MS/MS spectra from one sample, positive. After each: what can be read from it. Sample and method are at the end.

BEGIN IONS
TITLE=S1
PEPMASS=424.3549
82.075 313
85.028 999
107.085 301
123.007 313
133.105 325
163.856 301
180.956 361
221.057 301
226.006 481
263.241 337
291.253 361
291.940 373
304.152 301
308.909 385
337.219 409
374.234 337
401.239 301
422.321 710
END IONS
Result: Fragments with one fitting formula: 107.085 C8H11+, 85.028 C4H5O2+. Eluted at 6.0 min.

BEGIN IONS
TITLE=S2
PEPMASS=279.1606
121.030 37
149.023 999 C8H5O3+
150.025 141
157.891 38
166.985 38
167.035 100 C8H7O4+
171.134 42
178.077 33
181.967 42
190.964 91
205.087 106 C12H13O3+
249.058 42
262.072 82
266.894 38
END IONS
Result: C16H23O4+; most likely C16H22O4 as [M+H]+. No structure assigned. Class: Benzene and substituted derivatives. A better scan would help confirm this. Estimated probability 0.78. Eluted at 6.1 min.
Structure candidates for C16H22O4 [M+H]+, most likely first: Dibutyl phthalate, CCCCOC(=O)c1ccccc1C(=O)OCCCC, p=0.30; Dibutyl terephthalate, CCCCOC(=O)c1ccc(C(=O)OCCCC)cc1, p=0.06; none of these, p=0.64

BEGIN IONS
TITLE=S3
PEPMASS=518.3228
86.096 70 C5H12N+
104.107 236 C5H14NO+
146.983 95 C4H4O4P+
176.994 24
184.031 28
184.077 55
247.194 25
275.152 63
313.270 31
400.420 23
459.247 300 C21H41NaO7P+
460.254 158
473.835 22
515.272 48
515.317 113
515.819 118
516.321 68
518.326 999 C24H50NNaO7P+ precursor
END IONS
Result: A weak lead: LPC 16:0, C24H50NO7P, [M+Na]+. Estimated probability 0.64. Eluted at 6.1 min.

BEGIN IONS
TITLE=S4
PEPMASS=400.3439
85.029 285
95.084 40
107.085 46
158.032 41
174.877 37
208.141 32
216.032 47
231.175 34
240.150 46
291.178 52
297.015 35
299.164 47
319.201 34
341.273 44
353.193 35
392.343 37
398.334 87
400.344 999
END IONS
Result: Tentative composition C23H46NO4+. Eluted at 6.2 min.

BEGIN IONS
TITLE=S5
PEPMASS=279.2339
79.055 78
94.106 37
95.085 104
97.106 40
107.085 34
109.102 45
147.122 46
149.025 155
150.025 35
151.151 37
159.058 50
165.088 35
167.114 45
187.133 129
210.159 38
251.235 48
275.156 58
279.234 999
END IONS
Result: The ion is C18H31O2+. A better scan would help confirm this. Eluted at 6.2 min.

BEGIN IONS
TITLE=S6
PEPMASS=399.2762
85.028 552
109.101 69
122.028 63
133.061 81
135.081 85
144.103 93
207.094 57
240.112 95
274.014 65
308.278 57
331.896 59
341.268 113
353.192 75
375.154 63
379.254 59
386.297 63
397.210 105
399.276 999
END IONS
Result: Fragments with one fitting formula: 144.103 C7H14NO2+, 85.028 C4H5O2+. Eluted at 6.2 min.

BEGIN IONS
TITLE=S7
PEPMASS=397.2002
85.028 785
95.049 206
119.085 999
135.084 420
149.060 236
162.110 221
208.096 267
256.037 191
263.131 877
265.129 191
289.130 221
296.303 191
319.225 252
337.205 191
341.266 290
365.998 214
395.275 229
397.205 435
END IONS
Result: Tentative composition C24H29O5+. A better scan would help confirm this. Much of the strong signal is not assigned to this ion. Eluted at 6.2 min.

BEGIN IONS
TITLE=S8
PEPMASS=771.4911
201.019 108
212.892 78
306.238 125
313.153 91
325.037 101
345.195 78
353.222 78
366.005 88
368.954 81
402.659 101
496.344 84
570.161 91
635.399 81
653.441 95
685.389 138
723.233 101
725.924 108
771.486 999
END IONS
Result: Tentative composition C40H72N2O10P+. A better scan would help confirm this. Eluted at 6.2 min.

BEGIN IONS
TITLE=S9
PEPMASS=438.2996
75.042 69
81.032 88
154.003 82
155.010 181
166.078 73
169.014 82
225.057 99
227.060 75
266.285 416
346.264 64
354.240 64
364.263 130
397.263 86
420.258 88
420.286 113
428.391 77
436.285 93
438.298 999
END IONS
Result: The ion is C21H45NO6P+. A better scan would help confirm this. Eluted at 6.2 min.

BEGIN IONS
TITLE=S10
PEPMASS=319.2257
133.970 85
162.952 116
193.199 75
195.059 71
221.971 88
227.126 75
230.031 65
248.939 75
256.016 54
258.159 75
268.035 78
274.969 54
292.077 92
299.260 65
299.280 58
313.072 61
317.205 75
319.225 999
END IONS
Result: Tentative composition C20H31O3+. A better scan would help confirm this. Eluted at 6.2 min.

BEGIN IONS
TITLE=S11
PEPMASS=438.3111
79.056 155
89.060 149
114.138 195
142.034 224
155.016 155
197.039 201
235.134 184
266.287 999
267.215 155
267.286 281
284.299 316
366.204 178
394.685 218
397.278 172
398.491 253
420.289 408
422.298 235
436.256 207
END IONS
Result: Fragments with one fitting formula: 89.060 C4H9O2+. Eluted at 6.2 min.

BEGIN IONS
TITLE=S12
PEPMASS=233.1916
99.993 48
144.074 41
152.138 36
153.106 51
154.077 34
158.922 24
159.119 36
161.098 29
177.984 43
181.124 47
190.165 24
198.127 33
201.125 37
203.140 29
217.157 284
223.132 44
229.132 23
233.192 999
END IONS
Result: Tentative composition C16H25O+. A better scan would help confirm this. Eluted at 6.3 min.

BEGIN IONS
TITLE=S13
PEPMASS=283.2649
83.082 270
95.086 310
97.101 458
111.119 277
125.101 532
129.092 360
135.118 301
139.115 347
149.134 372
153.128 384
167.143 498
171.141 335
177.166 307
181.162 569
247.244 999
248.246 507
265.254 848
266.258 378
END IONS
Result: The ion is C18H35O2+. A better scan would help confirm this. Eluted at 6.3 min.

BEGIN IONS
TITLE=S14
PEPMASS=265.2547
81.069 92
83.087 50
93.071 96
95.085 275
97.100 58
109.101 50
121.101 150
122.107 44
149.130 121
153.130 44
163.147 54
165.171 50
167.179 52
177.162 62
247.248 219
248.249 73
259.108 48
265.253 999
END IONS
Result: Tentative composition C18H33O+. Eluted at 6.3 min.

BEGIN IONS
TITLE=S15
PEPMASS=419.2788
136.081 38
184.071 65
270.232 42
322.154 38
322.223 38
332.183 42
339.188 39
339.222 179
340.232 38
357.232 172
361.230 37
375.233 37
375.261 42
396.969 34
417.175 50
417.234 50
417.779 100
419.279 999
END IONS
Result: Unassigned. Eluted at 6.3 min.

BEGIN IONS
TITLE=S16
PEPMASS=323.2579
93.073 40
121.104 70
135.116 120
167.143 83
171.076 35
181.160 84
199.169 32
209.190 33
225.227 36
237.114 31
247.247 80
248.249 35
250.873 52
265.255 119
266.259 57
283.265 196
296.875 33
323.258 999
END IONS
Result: The ion is C20H35O3+. Eluted at 6.3 min.

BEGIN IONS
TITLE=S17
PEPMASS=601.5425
97.102 31
135.121 75
143.110 34
149.134 31
155.182 27
167.144 47 C11H19O+
177.169 35
185.158 50
199.166 28
227.207 29
241.212 47
247.243 102 C18H31+
265.252 189 C18H33O+
266.259 76
283.265 999 C18H35O2+
284.268 268
285.273 59
339.293 79
END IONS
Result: Tentative composition C36H73O6+. A better scan would help confirm this. Estimated probability 0.90. Eluted at 6.3 min.

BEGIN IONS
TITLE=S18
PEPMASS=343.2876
76.040 163
81.074 113
85.028 68 C4H5O2+
97.100 268 C7H13+
105.032 97
109.101 71 C8H13+
121.103 116 C9H13+
139.115 79
143.053 68
143.142 999 C9H19O+
144.008 63
203.128 139 C10H19O4+
249.153 89
279.234 223 C18H31O2+
280.240 66
309.141 68
327.268 79
331.081 76
END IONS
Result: Tentative composition C20H39O4+. A better scan would help confirm this. Estimated probability 0.82. Eluted at 6.4 min.

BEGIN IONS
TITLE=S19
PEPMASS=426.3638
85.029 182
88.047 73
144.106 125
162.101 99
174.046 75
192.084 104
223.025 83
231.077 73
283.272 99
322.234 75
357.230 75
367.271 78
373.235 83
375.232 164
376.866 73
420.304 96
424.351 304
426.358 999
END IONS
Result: Fragments with one fitting formula: 85.029 C4H5O2+. Eluted at 6.4 min.

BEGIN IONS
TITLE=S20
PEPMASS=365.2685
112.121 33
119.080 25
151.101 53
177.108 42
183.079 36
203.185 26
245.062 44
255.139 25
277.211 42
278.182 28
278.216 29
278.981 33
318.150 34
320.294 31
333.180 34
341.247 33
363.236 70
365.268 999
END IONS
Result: Tentative composition C20H38NaO4+. Another ion of the same compound would help confirm this. Eluted at 6.4 min.

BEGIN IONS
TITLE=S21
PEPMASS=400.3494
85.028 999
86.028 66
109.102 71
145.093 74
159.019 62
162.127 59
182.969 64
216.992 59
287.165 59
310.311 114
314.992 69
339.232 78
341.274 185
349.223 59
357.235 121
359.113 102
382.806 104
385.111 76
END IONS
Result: Neutral losses: C3H9N to 341.274. Fragments with one fitting formula: 109.102 C8H13+, 85.028 C4H5O2+. Eluted at 6.5 min.

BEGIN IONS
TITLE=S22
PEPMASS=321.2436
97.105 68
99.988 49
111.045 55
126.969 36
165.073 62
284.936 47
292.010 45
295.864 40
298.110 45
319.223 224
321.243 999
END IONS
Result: The ion is C20H33O3+. A better scan would help confirm this. Eluted at 6.5 min.

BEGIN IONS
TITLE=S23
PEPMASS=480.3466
86.096 109 C5H12N+
104.108 477 C5H14NO+
125.001 76 C2H6O4P+
181.027 52
184.073 144 C5H15NO4P+
220.931 46
233.007 73
240.101 88
241.107 54
299.101 54
333.108 48
341.304 97 C21H41O3+
355.218 56
359.215 62
411.782 51
477.324 64
478.327 52
480.344 999 C24H51NO6P+ precursor
END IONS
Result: Likely the lipid LPC O-16:1 (C24H50NO6P, [M+H]+). Estimated probability 0.74. Eluted at 6.5 min.

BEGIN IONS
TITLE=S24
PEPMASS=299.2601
81.070 65 C6H9+
83.087 87 C6H11+
95.085 55 C7H11+
97.102 128 C7H13+
109.101 91 C8H13+
111.117 77 C8H15+
123.117 89 C9H15+
125.134 55
141.129 244 C9H17O+
165.129 38
245.227 114 C18H29+
246.233 38
253.255 179
254.258 39
263.240 155
281.248 163 C18H33O2+
282.251 41
299.260 999 C18H35O3+ precursor
END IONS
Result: C18H35O3+; most likely C18H34O3 as [M+H]+. No structure assigned. Estimated probability 0.88. Eluted at 6.5 min.
Structure candidates for C18H34O3 [M+H]+, most likely first: 10-Oxooctadecanoic acid, CCCCCCCCC(=O)CCCCCCCCC(=O)O, p=0.26; FA 18:1+1O, CCCCCCCCC1OC1CCCCCCCC(=O)O, p=0.05; none of these, p=0.69

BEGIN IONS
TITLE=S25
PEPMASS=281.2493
79.053 110
81.071 395
95.086 143 C7H11+
97.101 281 C7H13+
107.084 164
109.105 124
111.117 124 C8H15+
123.117 128 C9H15+
125.133 102 C9H17+
135.116 110 C10H15+
141.129 999 C9H17O+
142.131 138
151.113 112 C10H15O+
165.130 110
245.234 166
253.255 376
254.258 171
281.247 233 C18H33O2+ precursor
END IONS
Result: The ion is C18H33O2+. A better scan would help confirm this. Estimated probability 0.95. Eluted at 6.5 min.

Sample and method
Source: Homo sapiens
Mass spectrometer: impact
Sample metadata: material: feces; clinical group: healthy; time: day 0; method: C18 reverse phase, ESI positive, Maxis Impact HD; extract: ethanol-water (9:1)
Data set: Malawi Legume Study
